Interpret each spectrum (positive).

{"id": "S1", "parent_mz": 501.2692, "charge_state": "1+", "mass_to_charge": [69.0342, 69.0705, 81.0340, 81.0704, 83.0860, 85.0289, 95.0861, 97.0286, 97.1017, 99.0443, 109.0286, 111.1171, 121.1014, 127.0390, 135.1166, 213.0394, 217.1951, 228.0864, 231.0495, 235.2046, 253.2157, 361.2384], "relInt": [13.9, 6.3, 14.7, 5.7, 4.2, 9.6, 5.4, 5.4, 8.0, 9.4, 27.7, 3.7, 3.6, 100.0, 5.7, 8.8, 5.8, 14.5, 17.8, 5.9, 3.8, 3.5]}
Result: Tentative composition C25H41O10+. Retention 350 s.
Assigned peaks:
69.0342: C4H5O+
69.0705: C5H9+
81.0340: C5H5O+
81.0704: C6H9+
83.0860: C6H11+
85.0289: C4H5O2+
95.0861: C7H11+
97.0286: C5H5O2+
97.1017: C7H13+
99.0443: C5H7O2+
109.0286: C6H5O2+
127.0390: C6H7O3+
135.1166: C10H15+
213.0394: C9H9O6+
217.1951: C16H25+
231.0495: C9H11O7+
235.2046: C16H27O+

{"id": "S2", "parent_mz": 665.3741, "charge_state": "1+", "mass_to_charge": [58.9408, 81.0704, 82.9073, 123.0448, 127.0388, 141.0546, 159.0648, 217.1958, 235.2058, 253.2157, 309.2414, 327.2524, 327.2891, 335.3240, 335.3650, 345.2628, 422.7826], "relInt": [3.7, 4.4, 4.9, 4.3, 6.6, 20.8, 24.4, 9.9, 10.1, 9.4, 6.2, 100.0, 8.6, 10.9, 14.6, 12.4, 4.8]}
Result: Ranked ion formulas (unconfirmed): C32H57O14+ (score 0.72, explains 77%). The first would be C32H56O14 as [M+H]+. Assuming C32H57O14+: peaks explained: 345.2628 C19H37O5+, 327.2891 C20H39O3+, 327.2524 C19H35O4+, 309.2414 C19H33O3+, 253.2157 C16H29O2+, 235.2058 C16H27O+, 217.1958 C16H25+, 159.0648 C7H11O4+, 141.0546 C7H9O3+, 127.0388 C6H7O3+, 123.0448 C7H7O2+, 81.0704 C6H9+. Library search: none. Retention 372 s.

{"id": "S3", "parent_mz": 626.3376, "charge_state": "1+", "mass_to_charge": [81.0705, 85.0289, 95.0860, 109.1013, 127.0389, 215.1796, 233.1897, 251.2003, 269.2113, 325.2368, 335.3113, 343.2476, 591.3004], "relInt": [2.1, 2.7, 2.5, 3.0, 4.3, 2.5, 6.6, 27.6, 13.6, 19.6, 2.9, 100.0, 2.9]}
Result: Ranked ion formulas (unconfirmed): C28H52NO14+ (score 0.84, explains 89%). The first would be C28H48O14 as [M+NH4]+. Assuming C28H52NO14+: peaks explained: 343.2476 C19H35O5+, 325.2368 C19H33O4+, 269.2113 C16H29O3+, 251.2003 C16H27O2+, 233.1897 C16H25O+, 127.0389 C6H7O3+. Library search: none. Retention 335 s.

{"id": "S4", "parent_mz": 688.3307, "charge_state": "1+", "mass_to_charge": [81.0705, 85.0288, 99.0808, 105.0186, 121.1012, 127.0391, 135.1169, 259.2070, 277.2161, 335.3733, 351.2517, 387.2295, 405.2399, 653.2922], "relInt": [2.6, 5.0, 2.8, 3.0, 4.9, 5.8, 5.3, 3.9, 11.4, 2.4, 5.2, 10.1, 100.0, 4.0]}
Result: Low-mass fragments fit 135.1169 C10H15+, 127.0391 C6H7O3+. Ranked ion formulas (unconfirmed): C29H55NO15P+ (score 0.22, explains 97%). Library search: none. Retention 355 s.

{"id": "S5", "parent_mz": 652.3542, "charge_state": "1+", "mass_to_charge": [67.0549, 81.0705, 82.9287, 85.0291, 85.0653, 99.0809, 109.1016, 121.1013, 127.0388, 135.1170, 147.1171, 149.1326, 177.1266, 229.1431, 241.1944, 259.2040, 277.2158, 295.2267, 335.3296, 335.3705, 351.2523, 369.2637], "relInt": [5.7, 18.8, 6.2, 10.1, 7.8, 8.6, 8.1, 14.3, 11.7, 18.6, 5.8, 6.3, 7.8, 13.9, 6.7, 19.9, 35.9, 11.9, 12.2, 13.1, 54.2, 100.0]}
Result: Low-mass fragments fit 149.1326 C11H17+, 147.1171 C11H15+, 135.1170 C10H15+, 121.1013 C9H13+, 109.1016 C8H13+, 99.0809 C6H11O+, 85.0653 C5H9O+, 85.0291 C4H5O2+, 81.0705 C6H9+, 67.0549 C5H7+. No confident formula. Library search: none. Retention 357 s.

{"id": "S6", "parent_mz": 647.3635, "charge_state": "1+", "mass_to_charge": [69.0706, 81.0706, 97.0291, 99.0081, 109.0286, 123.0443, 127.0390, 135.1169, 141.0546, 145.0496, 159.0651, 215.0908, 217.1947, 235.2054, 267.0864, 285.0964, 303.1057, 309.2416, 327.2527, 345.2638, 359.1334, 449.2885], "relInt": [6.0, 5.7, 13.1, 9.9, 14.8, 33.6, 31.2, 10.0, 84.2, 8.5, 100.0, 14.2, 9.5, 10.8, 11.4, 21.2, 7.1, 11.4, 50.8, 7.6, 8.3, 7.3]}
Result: Low-mass fragments fit 135.1169 C10H15+, 123.0443 C7H7O2+, 109.0286 C6H5O2+, 99.0081 C4H3O3+, 97.0291 C5H5O2+, 81.0706 C6H9+, 69.0706 C5H9+. No confident formula. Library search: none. Retention 368 s.

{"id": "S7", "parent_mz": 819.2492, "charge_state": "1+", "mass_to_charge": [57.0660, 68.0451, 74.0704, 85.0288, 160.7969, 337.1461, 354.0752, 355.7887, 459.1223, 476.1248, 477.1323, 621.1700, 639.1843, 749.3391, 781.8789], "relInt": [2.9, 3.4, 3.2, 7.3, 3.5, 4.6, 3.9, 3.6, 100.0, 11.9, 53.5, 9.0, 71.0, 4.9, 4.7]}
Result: C42H43O17+; most likely C42H42O17 as [M+H]+. No structure assigned. Likely class: Anthracenes. Retention 368 s.
Assigned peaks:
85.0288: C4H5O2+
459.1223: C30H19O5+
476.1248: C30H20O6+•
477.1323: C30H21O6+
639.1843: C36H31O11+

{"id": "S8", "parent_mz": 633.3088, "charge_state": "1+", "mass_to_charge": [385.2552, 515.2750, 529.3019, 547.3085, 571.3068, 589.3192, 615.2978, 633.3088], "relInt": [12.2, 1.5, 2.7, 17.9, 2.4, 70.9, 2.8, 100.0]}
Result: Losses from the precursor: CO2 to 589.3192, C3H2O3 to 547.3085. No confident formula. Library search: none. Retention 327 s.

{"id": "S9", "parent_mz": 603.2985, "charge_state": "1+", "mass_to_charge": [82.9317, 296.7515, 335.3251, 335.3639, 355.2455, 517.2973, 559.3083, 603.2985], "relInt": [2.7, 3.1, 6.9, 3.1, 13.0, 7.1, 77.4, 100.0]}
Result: C27H48NaO13+; most likely C27H48O13 as [M+Na]+. No structure assigned. Another ion of the same compound would help confirm this. Retention 334 s.
Assigned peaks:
355.2455: C18H36NaO5+
517.2973: C24H46NaO10+ (C3H2O3 lost)
559.3083: C26H48NaO11+ (CO2 lost)
603.2985: C27H48NaO13+ precursor

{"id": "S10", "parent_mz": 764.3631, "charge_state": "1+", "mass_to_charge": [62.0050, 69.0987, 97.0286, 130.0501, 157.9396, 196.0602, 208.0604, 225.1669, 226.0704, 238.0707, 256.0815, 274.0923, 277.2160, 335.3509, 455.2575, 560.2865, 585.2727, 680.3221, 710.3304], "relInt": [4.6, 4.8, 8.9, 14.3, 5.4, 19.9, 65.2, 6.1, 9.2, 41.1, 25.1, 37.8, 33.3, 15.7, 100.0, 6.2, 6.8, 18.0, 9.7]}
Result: Low-mass fragments fit 130.0501 C5H8NO3+, 97.0286 C5H5O2+. No confident formula. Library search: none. Retention 371 s.

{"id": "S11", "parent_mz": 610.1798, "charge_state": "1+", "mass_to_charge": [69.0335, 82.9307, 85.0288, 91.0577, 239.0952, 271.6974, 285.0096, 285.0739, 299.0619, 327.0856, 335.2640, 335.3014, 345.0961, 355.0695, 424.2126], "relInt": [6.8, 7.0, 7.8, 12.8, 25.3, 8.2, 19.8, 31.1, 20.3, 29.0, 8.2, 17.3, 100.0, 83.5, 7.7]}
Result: Low-mass fragments fit 85.0288 C4H5O2+, 69.0335 C4H5O+. No confident formula. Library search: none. Retention 307 s.

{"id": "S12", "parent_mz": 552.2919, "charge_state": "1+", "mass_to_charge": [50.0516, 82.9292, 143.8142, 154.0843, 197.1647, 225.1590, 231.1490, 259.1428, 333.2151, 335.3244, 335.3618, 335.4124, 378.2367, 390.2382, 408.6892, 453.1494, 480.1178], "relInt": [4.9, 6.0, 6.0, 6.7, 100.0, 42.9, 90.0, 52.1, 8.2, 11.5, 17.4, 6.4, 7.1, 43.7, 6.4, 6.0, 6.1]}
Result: Losses from the precursor: C6H10O5 to 390.2382. Ranked ion formulas (unconfirmed): C27H42N3O9+ (score 0.11, explains 63%). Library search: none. Retention 364 s.

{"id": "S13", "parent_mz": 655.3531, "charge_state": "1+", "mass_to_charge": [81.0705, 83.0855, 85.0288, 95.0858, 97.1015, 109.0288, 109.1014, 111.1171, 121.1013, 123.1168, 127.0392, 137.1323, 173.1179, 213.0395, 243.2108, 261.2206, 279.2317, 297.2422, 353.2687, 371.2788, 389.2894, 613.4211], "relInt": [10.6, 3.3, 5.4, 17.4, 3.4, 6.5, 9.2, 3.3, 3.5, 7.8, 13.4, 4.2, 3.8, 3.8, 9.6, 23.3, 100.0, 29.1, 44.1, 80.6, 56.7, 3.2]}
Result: Tentative composition C30H55O15+. Another ion of the same compound would help confirm this. Retention 319 s.
Assigned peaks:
81.0705: C6H9+
85.0288: C4H5O2+
95.0858: C7H11+
109.0288: C6H5O2+
109.1014: C8H13+
123.1168: C9H15+
127.0392: C6H7O3+
137.1323: C10H17+
243.2108: C18H27+
261.2206: C18H29O+
279.2317: C18H31O2+
297.2422: C18H33O3+
353.2687: C21H37O4+
371.2788: C21H39O5+
389.2894: C21H41O6+

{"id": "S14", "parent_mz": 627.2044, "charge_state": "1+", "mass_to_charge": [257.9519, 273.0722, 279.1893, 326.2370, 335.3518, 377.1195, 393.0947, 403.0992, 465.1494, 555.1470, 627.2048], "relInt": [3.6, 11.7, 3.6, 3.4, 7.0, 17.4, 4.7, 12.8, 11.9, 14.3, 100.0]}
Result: Tentative composition C30H36NaO13+. Retention 316 s.
Assigned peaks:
273.0722: C13H14NaO5+
377.1195: C17H22NaO8+
393.0947: C20H18NaO7+
403.0992: C18H20NaO9+
555.1470: C26H28NaO12+ (C4H8O lost)
627.2048: C30H36NaO13+ precursor

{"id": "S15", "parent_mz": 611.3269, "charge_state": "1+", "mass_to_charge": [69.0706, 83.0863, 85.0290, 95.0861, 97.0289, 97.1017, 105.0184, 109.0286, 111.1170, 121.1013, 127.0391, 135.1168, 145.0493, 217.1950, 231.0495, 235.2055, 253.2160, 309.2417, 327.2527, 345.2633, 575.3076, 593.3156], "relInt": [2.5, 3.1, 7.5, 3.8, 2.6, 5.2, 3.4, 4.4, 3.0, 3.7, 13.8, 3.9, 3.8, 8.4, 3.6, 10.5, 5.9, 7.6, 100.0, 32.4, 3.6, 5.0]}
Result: Tentative composition C28H51O14+. Another ion of the same compound would help confirm this. Retention 327 s.
Assigned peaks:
85.0290: C4H5O2+
97.1017: C7H13+
109.0286: C6H5O2+
127.0391: C6H7O3+
217.1950: C16H25+
235.2055: C16H27O+
253.2160: C16H29O2+
309.2417: C19H33O3+
327.2527: C19H35O4+
345.2633: C19H37O5+
593.3156: C28H49O13+ (H2O lost)

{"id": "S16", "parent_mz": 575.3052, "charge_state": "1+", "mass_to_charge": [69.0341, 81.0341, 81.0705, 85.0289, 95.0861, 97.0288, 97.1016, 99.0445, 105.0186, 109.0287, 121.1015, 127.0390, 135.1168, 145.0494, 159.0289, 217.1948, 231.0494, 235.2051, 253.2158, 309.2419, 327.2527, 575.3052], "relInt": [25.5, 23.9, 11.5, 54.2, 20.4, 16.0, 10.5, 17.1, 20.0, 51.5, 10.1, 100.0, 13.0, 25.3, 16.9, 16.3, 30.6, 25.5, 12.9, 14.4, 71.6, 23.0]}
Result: Tentative composition C28H47O12+. Retention 328 s.
Assigned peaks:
69.0341: C4H5O+
81.0341: C5H5O+
81.0705: C6H9+
85.0289: C4H5O2+
95.0861: C7H11+
97.0288: C5H5O2+
97.1016: C7H13+
99.0445: C5H7O2+
105.0186: C3H5O4+
109.0287: C6H5O2+
121.1015: C9H13+
127.0390: C6H7O3+
135.1168: C10H15+
145.0494: C6H9O4+
159.0289: C6H7O5+
217.1948: C16H25+
231.0494: C9H11O7+
235.2051: C16H27O+
253.2158: C16H29O2+
309.2419: C19H33O3+
327.2527: C19H35O4+
575.3052: C28H47O12+ precursor

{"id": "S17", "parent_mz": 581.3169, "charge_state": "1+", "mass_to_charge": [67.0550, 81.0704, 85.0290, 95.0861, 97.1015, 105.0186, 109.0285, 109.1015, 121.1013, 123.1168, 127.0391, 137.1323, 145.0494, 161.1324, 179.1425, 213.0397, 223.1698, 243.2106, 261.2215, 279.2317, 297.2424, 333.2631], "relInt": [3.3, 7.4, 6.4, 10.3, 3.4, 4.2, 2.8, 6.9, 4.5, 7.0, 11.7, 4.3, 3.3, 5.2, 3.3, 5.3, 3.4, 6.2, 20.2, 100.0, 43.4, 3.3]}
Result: C27H49O13+; most likely C27H48O13 as [M+H]+. No structure assigned. Retention 334 s.
Assigned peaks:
81.0704: C6H9+
85.0290: C4H5O2+
95.0861: C7H11+
105.0186: C3H5O4+
109.1015: C8H13+
121.1013: C9H13+
123.1168: C9H15+
127.0391: C6H7O3+
137.1323: C10H17+
161.1324: C12H17+
213.0397: C9H9O6+
243.2106: C18H27+
261.2215: C18H29O+
279.2317: C18H31O2+
297.2424: C18H33O3+

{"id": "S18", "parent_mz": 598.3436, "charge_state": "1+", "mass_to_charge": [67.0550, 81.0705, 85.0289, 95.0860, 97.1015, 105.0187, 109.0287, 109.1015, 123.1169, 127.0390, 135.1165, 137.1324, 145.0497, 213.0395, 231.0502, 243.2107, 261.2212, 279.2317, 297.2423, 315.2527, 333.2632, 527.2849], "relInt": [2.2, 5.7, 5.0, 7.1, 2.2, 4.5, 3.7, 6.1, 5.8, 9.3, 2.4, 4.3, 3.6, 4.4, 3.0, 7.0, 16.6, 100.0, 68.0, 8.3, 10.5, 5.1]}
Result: Tentative composition C27H52NO13+. Another ion of the same compound would help confirm this. Retention 335 s.
Assigned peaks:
81.0705: C6H9+
85.0289: C4H5O2+
95.0860: C7H11+
105.0187: C3H5O4+
109.1015: C8H13+
123.1169: C9H15+
127.0390: C6H7O3+
137.1324: C10H17+
213.0395: C9H9O6+
243.2107: C18H27+
261.2212: C18H29O+
279.2317: C18H31O2+
297.2423: C18H33O3+
315.2527: C18H35O4+
333.2632: C18H37O5+
527.2849: C27H43O10+ (H9NO3 lost)

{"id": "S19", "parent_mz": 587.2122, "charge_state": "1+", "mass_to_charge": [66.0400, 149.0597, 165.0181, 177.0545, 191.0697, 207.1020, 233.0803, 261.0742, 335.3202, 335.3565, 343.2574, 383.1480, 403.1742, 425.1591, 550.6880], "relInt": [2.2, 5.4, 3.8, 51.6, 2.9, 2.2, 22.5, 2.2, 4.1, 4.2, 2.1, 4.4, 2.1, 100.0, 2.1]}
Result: Tentative composition C28H36NaO12+. A better scan would help confirm this. Retention 364 s.
Assigned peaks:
149.0597: C9H9O2+
177.0545: C10H9O3+
233.0803: C13H13O4+

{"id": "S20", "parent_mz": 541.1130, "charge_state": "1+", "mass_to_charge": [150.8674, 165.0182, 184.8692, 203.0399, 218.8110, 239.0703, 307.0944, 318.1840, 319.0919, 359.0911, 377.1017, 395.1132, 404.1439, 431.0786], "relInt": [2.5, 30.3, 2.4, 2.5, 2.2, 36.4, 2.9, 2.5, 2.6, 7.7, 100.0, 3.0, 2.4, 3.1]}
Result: C30H21O10+; most likely C30H20O10 as [M+H]+. No structure assigned. Retention 359 s.
Assigned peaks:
165.0182: C8H5O4+
239.0703: C15H11O3+
359.0911: C22H15O5+
377.1017: C22H17O6+

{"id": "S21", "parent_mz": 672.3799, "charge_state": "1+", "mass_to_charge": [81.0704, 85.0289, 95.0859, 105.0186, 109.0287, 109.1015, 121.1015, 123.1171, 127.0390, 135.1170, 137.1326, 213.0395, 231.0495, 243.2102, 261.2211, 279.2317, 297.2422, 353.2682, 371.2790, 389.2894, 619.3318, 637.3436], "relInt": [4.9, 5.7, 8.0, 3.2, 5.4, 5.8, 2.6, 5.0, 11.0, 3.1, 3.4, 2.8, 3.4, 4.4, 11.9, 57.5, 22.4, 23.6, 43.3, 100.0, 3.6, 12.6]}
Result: Losses from the precursor: H2O + NH3 to 637.3436. Ranked ion formulas (unconfirmed): C30H58NO15+ (score 0.81, explains 100%). The first would be C30H54O15 as [M+NH4]+. Assuming C30H58NO15+: assigned ions: 637.3436 C30H53O14+, 389.2894 C21H41O6+, 371.2790 C21H39O5+, 353.2682 C21H37O4+, 297.2422 C18H33O3+, 279.2317 C18H31O2+, 261.2211 C18H29O+, 243.2102 C18H27+, 127.0390 C6H7O3+, 123.1171 C9H15+, 109.1015 C8H13+, 109.0287 C6H5O2+, 95.0859 C7H11+, 85.0289 C4H5O2+, 81.0704 C6H9+. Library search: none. Retention 316 s.

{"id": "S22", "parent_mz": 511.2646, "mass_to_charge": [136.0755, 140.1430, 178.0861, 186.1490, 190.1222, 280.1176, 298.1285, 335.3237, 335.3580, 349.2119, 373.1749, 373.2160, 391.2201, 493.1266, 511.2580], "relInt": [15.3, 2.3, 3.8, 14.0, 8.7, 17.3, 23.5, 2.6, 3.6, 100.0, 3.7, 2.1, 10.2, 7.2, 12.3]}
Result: Losses from the precursor: C6H10O5 to 349.2119. Ranked ion formulas (unconfirmed): C25H39N2O9+ (score 0.68, explains 76%). Assuming C25H39N2O9+: fragments: 349.2119 C19H29N2O4+, 298.1285 C14H20NO6+, 280.1176 C14H18NO5+, 190.1222 C12H16NO+, 186.1490 C10H20NO2+, 136.0755 C8H10NO+. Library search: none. Retention 313 s.

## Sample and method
Organism: Aloe vera
Mass spectrometer: Orbitrap Fusion
Material: flower
Setting: botanical garden, adult live plants
Project: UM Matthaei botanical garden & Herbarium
Keywords: Plant peptides
